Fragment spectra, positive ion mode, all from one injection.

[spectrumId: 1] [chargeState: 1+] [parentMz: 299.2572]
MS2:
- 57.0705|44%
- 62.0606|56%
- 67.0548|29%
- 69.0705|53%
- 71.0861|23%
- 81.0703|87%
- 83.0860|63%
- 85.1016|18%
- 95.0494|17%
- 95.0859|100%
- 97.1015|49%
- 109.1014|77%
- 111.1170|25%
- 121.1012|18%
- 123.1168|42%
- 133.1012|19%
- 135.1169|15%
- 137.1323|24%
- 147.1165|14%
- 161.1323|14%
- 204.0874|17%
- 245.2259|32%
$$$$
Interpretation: C18H35O3+; most likely C18H34O3 as [M+H]+. No structure assigned. Class: Fatty Acyls. Estimated probability 0.82. RT 2304 s.
Structure candidates for C18H34O3 [M+H]+, most likely first: 9-Oxooctadecanoic acid, CCCCCCCCCC(=O)CCCCCCCC(=O)O 46%; 10-Oxooctadecanoic acid, CCCCCCCCC(=O)CCCCCCCCC(=O)O 5%; FA 18:1+1O, CCCCCCCCC1OC1CCCCCCCC(=O)O 4%; not listed 45%
Annotated peaks: 57.0705 C4H9+; 67.0548 C5H7+; 69.0705 C5H9+; 71.0861 C5H11+; 81.0703 C6H9+; 83.0860 C6H11+; 85.1016 C6H13+; 95.0494 C6H7O+; 95.0859 C7H11+; 97.1015 C7H13+; 109.1014 C8H13+; 111.1170 C8H15+; 121.1012 C9H13+; 123.1168 C9H15+; 133.1012 C10H13+; 135.1169 C10H15+; 137.1323 C10H17+; 147.1165 C11H15+; 161.1323 C12H17+; 245.2259 C18H29+ (3 H2O lost)

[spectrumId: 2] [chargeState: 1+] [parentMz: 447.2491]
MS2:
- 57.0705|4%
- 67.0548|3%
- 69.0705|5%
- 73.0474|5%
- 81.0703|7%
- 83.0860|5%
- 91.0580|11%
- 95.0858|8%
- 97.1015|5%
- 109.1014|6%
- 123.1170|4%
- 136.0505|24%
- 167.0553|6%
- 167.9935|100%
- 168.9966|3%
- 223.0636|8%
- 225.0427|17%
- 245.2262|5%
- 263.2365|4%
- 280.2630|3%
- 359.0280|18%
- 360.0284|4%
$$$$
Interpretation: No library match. No confident formula. Low-mass fragments fit 109.1014 C8H13+, 95.0858 C7H11+, 81.0703 C6H9+. RT 2591 s.

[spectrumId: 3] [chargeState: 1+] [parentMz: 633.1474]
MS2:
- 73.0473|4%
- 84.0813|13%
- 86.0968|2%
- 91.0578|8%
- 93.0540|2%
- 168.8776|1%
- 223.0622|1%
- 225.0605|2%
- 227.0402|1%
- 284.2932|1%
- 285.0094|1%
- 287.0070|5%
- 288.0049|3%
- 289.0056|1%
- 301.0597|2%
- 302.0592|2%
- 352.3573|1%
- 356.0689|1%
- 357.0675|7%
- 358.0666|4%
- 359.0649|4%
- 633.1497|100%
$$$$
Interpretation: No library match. No confident formula. Low-mass fragments fit 86.0968 C5H12N+, 84.0813 C5H10N+. Often a marker: 84.0813 (lysine or pipecolate immonium); isomers are possible. RT 2680 s.

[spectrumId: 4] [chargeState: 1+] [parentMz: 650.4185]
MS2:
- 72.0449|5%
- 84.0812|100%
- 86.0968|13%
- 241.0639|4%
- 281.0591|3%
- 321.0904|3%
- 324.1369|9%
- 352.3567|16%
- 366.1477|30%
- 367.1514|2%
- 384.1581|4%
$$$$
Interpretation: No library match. No confident formula. Low-mass fragments fit 86.0968 C5H12N+, 84.0812 C5H10N+, 72.0449 C3H6NO+. Often a marker: 84.0812 (lysine or pipecolate immonium); isomers are possible. RT 2595 s.

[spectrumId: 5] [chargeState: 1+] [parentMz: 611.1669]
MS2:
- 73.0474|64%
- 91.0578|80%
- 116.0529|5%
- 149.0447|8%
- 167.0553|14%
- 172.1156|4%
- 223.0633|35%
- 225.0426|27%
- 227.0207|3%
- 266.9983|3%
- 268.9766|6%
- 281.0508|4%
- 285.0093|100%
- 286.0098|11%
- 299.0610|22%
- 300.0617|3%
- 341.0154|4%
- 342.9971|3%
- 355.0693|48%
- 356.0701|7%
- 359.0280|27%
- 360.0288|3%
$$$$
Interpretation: Reads as siloxane background ion. Estimated probability 0.95. RT 2673 s.

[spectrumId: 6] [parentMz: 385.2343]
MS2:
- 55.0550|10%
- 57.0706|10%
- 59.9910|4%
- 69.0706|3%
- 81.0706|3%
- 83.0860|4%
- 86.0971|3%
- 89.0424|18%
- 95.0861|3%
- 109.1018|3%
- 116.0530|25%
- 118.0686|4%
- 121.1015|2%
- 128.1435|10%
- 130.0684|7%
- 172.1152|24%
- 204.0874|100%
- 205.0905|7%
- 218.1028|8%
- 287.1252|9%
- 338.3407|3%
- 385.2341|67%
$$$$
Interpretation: Ion formula probably C22H34NaO4+. This ion alone may not settle the call. Some main peaks are unassigned, so the spectrum may be mixed. RT 2586 s.

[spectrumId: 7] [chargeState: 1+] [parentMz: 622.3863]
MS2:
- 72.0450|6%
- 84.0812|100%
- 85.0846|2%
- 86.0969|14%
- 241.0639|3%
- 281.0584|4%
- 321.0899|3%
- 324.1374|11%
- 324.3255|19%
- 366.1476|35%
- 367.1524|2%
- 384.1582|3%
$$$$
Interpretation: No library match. No confident formula. Low-mass fragments fit 86.0969 C5H12N+, 84.0812 C5H10N+, 72.0450 C3H6NO+. Often a marker: 84.0812 (lysine or pipecolate immonium); isomers are possible. RT 2348 s.

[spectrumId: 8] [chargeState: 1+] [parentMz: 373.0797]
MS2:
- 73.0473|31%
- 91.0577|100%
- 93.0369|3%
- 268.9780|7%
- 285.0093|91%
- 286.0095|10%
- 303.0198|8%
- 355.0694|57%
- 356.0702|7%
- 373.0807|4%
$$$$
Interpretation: Reads as siloxane background ion. Estimated probability 0.95. RT 2318 s.

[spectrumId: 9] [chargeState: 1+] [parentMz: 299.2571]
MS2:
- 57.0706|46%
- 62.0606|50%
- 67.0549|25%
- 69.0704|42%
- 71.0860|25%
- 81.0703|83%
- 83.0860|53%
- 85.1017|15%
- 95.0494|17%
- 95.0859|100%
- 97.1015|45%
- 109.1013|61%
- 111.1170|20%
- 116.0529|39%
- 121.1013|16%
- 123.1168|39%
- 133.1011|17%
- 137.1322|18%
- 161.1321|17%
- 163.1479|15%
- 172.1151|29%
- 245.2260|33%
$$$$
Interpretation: C18H35O3+; most likely C18H34O3 as [M+H]+. No structure assigned. Class: Fatty Acyls. Estimated probability 0.81. RT 2343 s.
Structure candidates for C18H34O3 [M+H]+, most likely first: 9-Oxooctadecanoic acid, CCCCCCCCCC(=O)CCCCCCCC(=O)O 46%; 10-Oxooctadecanoic acid, CCCCCCCCC(=O)CCCCCCCCC(=O)O 5%; FA 18:1+1O, CCCCCCCCC1OC1CCCCCCCC(=O)O 4%; not listed 45%
Annotated peaks: 57.0706 C4H9+; 67.0549 C5H7+; 69.0704 C5H9+; 71.0860 C5H11+; 81.0703 C6H9+; 83.0860 C6H11+; 85.1017 C6H13+; 95.0494 C6H7O+; 95.0859 C7H11+; 97.1015 C7H13+; 109.1013 C8H13+; 111.1170 C8H15+; 121.1013 C9H13+; 123.1168 C9H15+; 133.1011 C10H13+; 137.1322 C10H17+; 161.1321 C12H17+; 163.1479 C12H19+; 245.2260 C18H29+ (3 H2O lost)

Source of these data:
Source given for the study: environmental samples
Sample: method: carboxylic derivatization
Title: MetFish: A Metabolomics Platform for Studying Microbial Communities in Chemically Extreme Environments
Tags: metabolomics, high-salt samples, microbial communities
